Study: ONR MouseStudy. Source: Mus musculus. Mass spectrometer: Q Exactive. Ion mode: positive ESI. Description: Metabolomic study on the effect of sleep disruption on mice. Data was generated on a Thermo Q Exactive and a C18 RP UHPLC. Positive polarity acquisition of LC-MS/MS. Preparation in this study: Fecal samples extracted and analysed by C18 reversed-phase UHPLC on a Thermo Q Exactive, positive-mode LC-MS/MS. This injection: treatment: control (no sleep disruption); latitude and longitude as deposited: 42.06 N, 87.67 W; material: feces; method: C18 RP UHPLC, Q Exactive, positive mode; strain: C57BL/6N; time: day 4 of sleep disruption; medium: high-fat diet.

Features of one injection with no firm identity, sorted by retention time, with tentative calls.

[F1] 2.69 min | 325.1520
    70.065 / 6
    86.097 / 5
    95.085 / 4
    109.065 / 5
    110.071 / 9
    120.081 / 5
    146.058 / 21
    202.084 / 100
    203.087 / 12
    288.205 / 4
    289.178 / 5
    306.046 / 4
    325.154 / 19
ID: Tentative composition C17H22N2NaO3+. This scan alone may not settle the call.
Assigned peaks: 70.065 C4H8N+; 86.097 C5H12N+; 95.085 C7H11+; 109.065 C7H9O+; 120.081 C8H10N+; 146.058 C7H9NNaO+; 202.084 C10H13NNaO2+; 325.154 C17H22N2NaO3+ (precursor)

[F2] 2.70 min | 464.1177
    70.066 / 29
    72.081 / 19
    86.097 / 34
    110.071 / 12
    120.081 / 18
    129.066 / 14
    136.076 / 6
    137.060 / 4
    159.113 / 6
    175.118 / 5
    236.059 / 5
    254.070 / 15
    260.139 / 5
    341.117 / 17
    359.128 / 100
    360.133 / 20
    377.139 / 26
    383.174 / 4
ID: Low-mass fragments fit 120.081 C8H10N+, 86.097 C5H12N+, 72.081 C4H10N+, 70.066 C4H8N+.

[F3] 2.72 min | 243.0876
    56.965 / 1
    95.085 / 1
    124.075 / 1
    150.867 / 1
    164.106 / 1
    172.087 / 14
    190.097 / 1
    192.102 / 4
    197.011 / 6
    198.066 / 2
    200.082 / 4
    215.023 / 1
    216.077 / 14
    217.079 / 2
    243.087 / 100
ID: Likely lumichrome, Cc1cc2nc3[nH]c(=O)[nH]c(=O)c3nc2cc1C (C12H10N4O2, [M+H]+). Class: Pteridines and derivatives.
Assigned peaks: 172.087 C10H10N3+ (C2HNO2 lost); 198.066 C11H8N3O+ (CH3NO lost); 200.082 C11H10N3O+ (HNCO lost); 216.077 C11H10N3O2+ (HCN lost); 243.087 C12H11N4O2+ (precursor)
Chance of each structure for C12H10N4O2 [M+H]+: 0.90 lumichrome, Cc1cc2nc3[nH]c(=O)[nH]c(=O)c3nc2cc1C; 0.10 other

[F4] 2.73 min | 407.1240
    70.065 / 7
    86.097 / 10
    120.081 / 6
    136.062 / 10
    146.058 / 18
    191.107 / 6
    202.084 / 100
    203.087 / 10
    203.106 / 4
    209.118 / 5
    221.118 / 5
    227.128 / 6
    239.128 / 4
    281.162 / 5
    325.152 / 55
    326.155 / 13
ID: Low-mass fragments fit 120.081 C8H10N+, 86.097 C5H12N+, 70.065 C4H8N+.

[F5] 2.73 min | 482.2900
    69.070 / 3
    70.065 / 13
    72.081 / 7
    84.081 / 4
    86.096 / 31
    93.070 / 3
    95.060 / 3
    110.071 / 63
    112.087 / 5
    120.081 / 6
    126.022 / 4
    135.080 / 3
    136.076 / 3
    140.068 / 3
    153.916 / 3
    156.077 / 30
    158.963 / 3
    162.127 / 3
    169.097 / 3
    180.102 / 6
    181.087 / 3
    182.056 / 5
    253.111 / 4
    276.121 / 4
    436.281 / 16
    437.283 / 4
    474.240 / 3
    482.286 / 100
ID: Low-mass fragments fit 120.081 C8H10N+, 93.070 C7H9+, 86.096 C5H12N+, 84.081 C5H10N+, 72.081 C4H10N+, 70.065 C4H8N+. Ranked ion formulas (unconfirmed): C24H40N3O7+ (score 0.12, explains 90%).

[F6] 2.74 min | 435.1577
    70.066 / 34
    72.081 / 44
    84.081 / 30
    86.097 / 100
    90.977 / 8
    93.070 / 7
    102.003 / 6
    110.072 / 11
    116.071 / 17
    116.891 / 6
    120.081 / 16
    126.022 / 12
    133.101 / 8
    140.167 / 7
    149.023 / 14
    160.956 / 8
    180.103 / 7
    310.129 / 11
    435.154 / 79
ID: Likely formula C19H28N2O6S ([M+Na]+, ion C19H28N2NaO6S+). This scan alone may not settle the call.
Assigned peaks: 70.066 C4H8N+; 72.081 C4H10N+; 84.081 C5H10N+; 86.097 C5H12N+; 93.070 C7H9+; 116.071 C5H10NO2+; 120.081 C8H10N+; 126.022 C2H8NO3S+; 133.101 C10H13+; 149.023 C8H5O3+; 180.103 C10H14NO2+; 435.154 C19H28N2NaO6S+ (precursor)
Chance of each structure for C19H28N2O6S [M+Na]+: 0.12 CC(C)(CO)C(O)C(=O)NCCC(=O)NCCSC(=O)C(O)c1ccccc1 (in silico); 0.03 CC(C)(CO)C(O)C(=O)NCCC(=O)NCCSC(=O)Cc1ccc(O)cc1 (in silico); 0.85 other

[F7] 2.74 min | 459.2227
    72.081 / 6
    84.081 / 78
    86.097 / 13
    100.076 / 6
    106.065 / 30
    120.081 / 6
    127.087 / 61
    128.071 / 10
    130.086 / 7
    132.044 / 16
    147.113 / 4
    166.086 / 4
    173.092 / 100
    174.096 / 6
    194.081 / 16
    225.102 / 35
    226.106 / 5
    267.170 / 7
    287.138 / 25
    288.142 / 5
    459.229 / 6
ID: Low-mass fragments fit 120.081 C8H10N+, 106.065 C7H8N+, 86.097 C5H12N+, 84.081 C5H10N+, 72.081 C4H10N+.

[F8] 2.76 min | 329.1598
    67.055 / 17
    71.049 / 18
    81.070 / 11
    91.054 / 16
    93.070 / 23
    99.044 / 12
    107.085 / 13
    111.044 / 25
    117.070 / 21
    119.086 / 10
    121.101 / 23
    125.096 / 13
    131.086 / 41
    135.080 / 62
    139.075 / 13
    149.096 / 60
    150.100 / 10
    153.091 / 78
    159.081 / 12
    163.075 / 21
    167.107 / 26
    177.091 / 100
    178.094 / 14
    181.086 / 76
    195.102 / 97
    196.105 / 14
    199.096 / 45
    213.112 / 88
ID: Likely formula C16H24O7 ([M+H]+, ion C16H25O7+).
Assigned peaks: 67.055 C5H7+; 71.049 C4H7O+; 81.070 C6H9+; 91.054 C7H7+; 93.070 C7H9+; 99.044 C5H7O2+; 107.085 C8H11+; 111.044 C6H7O2+; 117.070 C9H9+; 119.086 C9H11+; 121.101 C9H13+; 125.096 C8H13O+; 131.086 C10H11+; 135.080 C9H11O+; 139.075 C8H11O2+; 149.096 C10H13O+; 153.091 C9H13O2+; 159.081 C11H11O+; 163.075 C10H11O2+; 167.107 C10H15O2+; 177.091 C11H13O2+; 181.086 C10H13O3+; 195.102 C11H15O3+; 199.096 C10H15O4+; 213.112 C11H17O4+

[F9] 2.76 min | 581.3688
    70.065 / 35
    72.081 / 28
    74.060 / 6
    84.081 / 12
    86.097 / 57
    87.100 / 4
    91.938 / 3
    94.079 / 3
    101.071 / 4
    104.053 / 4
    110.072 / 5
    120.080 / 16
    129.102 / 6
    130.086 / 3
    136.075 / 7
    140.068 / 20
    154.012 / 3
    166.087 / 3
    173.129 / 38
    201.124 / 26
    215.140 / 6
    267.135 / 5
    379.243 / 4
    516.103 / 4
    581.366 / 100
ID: Low-mass fragments fit 101.071 C4H9N2O+, 86.097 C5H12N+, 84.081 C5H10N+, 74.060 C3H8NO+, 72.081 C4H10N+, 70.065 C4H8N+.

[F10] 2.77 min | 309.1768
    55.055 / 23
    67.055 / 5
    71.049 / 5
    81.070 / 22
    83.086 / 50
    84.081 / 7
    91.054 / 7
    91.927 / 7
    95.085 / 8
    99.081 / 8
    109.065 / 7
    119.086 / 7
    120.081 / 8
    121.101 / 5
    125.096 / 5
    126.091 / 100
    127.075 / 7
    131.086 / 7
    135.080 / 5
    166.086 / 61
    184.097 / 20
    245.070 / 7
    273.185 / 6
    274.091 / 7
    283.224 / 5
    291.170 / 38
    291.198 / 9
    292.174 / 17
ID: Tentative composition C14H26N2NaO4+. This spectrum alone may not be enough to confirm it.
Assigned peaks: 55.055 C4H7+; 67.055 C5H7+; 71.049 C4H7O+; 81.070 C6H9+; 83.086 C6H11+; 84.081 C5H10N+; 91.054 C7H7+; 95.085 C7H11+; 99.081 C6H11O+; 109.065 C7H9O+; 119.086 C9H11+; 120.081 C8H10N+; 121.101 C9H13+; 125.096 C8H13O+; 126.091 C7H12NO+; 127.075 C7H11O2+; 131.086 C10H11+; 135.080 C9H11O+; 166.086 C9H12NO2+; 184.097 C9H14NO3+; 291.170 C14H24N2NaO3+ (H2O lost)

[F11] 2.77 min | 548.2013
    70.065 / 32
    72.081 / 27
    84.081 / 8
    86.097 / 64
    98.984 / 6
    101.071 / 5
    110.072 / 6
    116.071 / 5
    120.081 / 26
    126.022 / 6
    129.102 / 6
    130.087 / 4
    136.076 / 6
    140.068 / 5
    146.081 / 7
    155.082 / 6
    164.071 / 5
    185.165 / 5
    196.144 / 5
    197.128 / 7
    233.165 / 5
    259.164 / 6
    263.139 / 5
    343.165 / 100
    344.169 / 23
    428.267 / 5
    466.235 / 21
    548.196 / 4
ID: Likely formula C29H29N3O8 ([M+H]+, ion C29H30N3O8+). Class: Carboxylic acids and derivatives. This scan alone may not settle the call.
Assigned peaks: 70.065 C4H8N+; 72.081 C4H10N+; 84.081 C5H10N+; 86.097 C5H12N+; 101.071 C4H9N2O+; 110.072 C5H8N3+; 116.071 C5H10NO2+; 120.081 C8H10N+; 129.102 C6H13N2O+; 130.087 C6H12NO2+; 136.076 C8H10NO+; 146.081 C6H12NO3+; 155.082 C7H11N2O2+; 164.071 C9H10NO2+; 196.144 C10H18N3O+; 197.128 C10H17N2O2+; 233.165 C14H21N2O+; 263.139 C14H19N2O3+; 343.165 C19H23N2O4+
Chance of each structure for C29H29N3O8 [M+H]+: 0.30 CC(=O)NC1Cc2cccc(c2)Oc2cc(ccc2O)CC(C(=O)O)NC(=O)C(Cc2ccc(O)cc2)NC1=O; 0.16 CC(=O)NC1Cc2ccc(cc2)Oc2cc(ccc2O)CC(C(=O)O)N=C(O)C(Cc2ccc(O)cc2)N=C1O; 0.54 other

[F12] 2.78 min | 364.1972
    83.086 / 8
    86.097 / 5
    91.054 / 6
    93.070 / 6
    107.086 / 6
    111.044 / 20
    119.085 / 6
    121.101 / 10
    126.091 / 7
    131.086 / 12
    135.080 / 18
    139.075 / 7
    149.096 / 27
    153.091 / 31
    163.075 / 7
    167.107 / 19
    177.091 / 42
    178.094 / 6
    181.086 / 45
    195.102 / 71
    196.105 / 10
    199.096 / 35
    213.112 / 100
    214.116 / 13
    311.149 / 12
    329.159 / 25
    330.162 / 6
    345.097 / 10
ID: Likely formula C16H26O8 ([M+NH4]+, ion C16H30NO8+).
Assigned peaks: 83.086 C6H11+; 91.054 C7H7+; 93.070 C7H9+; 107.086 C8H11+; 111.044 C6H7O2+; 119.085 C9H11+; 121.101 C9H13+; 131.086 C10H11+; 135.080 C9H11O+; 139.075 C8H11O2+; 149.096 C10H13O+; 153.091 C9H13O2+; 163.075 C10H11O2+; 167.107 C10H15O2+; 177.091 C11H13O2+; 181.086 C10H13O3+; 195.102 C11H15O3+; 199.096 C10H15O4+; 213.112 C11H17O4+; 311.149 C16H23O6+ (2 H2O + NH3 lost); 329.159 C16H25O7+ (H2O + NH3 lost)

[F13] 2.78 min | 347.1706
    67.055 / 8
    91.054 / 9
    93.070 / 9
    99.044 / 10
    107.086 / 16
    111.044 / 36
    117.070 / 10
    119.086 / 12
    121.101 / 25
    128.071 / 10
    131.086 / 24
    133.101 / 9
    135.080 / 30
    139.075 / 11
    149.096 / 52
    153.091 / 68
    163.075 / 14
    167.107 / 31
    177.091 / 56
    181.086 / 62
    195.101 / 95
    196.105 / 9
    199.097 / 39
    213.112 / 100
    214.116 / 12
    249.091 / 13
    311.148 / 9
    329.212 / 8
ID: Tentative composition C16H27O8+. Another ion of the same compound would help confirm this.
Assigned peaks: 67.055 C5H7+; 91.054 C7H7+; 93.070 C7H9+; 99.044 C5H7O2+; 107.086 C8H11+; 111.044 C6H7O2+; 117.070 C9H9+; 119.086 C9H11+; 121.101 C9H13+; 131.086 C10H11+; 133.101 C10H13+; 135.080 C9H11O+; 139.075 C8H11O2+; 149.096 C10H13O+; 153.091 C9H13O2+; 163.075 C10H11O2+; 167.107 C10H15O2+; 177.091 C11H13O2+; 181.086 C10H13O3+; 195.101 C11H15O3+; 199.097 C10H15O4+; 213.112 C11H17O4+; 311.148 C16H23O6+ (2 H2O lost)

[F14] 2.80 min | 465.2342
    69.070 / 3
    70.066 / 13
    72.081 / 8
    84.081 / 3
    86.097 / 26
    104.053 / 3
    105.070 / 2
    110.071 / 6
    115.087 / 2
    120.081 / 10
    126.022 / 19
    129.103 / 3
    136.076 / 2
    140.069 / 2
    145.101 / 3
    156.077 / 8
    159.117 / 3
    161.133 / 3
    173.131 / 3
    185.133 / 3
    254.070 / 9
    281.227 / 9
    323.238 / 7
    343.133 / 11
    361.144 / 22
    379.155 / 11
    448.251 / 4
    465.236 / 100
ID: Tentative composition C22H33N4O7+. This spectrum alone may not be enough to confirm it.
Assigned peaks: 69.070 C5H9+; 70.066 C4H8N+; 72.081 C4H10N+; 84.081 C5H10N+; 86.097 C5H12N+; 105.070 C8H9+; 110.071 C5H8N3+; 115.087 C5H11N2O+; 120.081 C8H10N+; 129.103 C6H13N2O+; 136.076 C8H10NO+; 145.101 C11H13+; 156.077 C6H10N3O2+; 159.117 C12H15+; 161.133 C12H17+; 185.133 C14H17+; 465.236 C22H33N4O7+ (precursor)

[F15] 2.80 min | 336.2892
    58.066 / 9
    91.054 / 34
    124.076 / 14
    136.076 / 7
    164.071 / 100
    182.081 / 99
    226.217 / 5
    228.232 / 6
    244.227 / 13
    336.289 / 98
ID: Ion formula C21H38NO2+; adduct and structure open.

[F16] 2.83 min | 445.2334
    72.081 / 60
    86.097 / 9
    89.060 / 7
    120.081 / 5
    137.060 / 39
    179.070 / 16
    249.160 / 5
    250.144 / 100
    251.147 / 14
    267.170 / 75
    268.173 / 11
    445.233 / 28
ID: [M+H]+ of C24H32N2O6; best candidate, uncertain: JBIR-94, COc1cc(CCC(=O)NCCCCNC(=O)CCc2ccc(O)c(OC)c2)ccc1O. Class: Phenols.
Assigned peaks: 72.081 C4H10N+; 86.097 C5H12N+; 120.081 C8H10N+; 137.060 C8H9O2+; 179.070 C10H11O3+; 249.160 C14H21N2O2+; 250.144 C14H20NO3+; 267.170 C14H23N2O3+; 445.233 C24H33N2O6+ (precursor)
Chance of each structure for C24H32N2O6 [M+H]+: 0.70 JBIR-94, COc1cc(CCC(=O)NCCCCNC(=O)CCc2ccc(O)c(OC)c2)ccc1O; 0.30 other

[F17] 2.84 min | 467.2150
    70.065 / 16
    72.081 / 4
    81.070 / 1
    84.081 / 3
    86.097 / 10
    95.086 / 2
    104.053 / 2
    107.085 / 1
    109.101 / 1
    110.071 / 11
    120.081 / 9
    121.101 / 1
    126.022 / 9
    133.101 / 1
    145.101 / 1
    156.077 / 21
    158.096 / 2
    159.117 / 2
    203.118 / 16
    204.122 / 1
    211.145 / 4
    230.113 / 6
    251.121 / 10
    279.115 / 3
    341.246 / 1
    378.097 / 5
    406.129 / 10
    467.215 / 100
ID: Likely formula C24H32N2O6 ([M+Na]+, ion C24H32N2NaO6+). Another ion of the same compound would help confirm this.
Assigned peaks: 70.065 C4H8N+; 72.081 C4H10N+; 81.070 C6H9+; 84.081 C5H10N+; 86.097 C5H12N+; 95.086 C7H11+; 107.085 C8H11+; 109.101 C8H13+; 120.081 C8H10N+; 121.101 C9H13+; 133.101 C10H13+; 145.101 C11H13+; 158.096 C11H12N+; 159.117 C12H15+; 203.118 C12H15N2O+; 467.215 C24H32N2NaO6+ (precursor)

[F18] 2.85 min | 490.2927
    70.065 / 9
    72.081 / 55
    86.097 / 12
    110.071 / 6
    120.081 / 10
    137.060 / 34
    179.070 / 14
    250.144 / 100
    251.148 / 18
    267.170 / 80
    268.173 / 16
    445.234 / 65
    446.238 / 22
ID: Tentative composition C26H40N3O6+.
Assigned peaks: 70.065 C4H8N+; 72.081 C4H10N+; 86.097 C5H12N+; 110.071 C5H8N3+; 120.081 C8H10N+; 137.060 C8H9O2+; 179.070 C10H11O3+; 250.144 C14H20NO3+; 267.170 C14H23N2O3+; 445.234 C24H33N2O6+ (C2H7N lost)

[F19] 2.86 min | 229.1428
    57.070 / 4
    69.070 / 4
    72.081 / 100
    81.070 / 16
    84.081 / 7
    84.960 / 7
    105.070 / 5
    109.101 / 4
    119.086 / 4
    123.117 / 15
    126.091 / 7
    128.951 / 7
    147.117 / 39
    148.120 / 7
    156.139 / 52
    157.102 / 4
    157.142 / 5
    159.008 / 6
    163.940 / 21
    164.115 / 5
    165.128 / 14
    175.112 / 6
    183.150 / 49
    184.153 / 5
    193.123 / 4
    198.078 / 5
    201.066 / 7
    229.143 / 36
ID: Ion formula C12H21O4+; adduct and structure open. This scan alone may not settle the call. Much of the strong signal is not assigned to this ion.
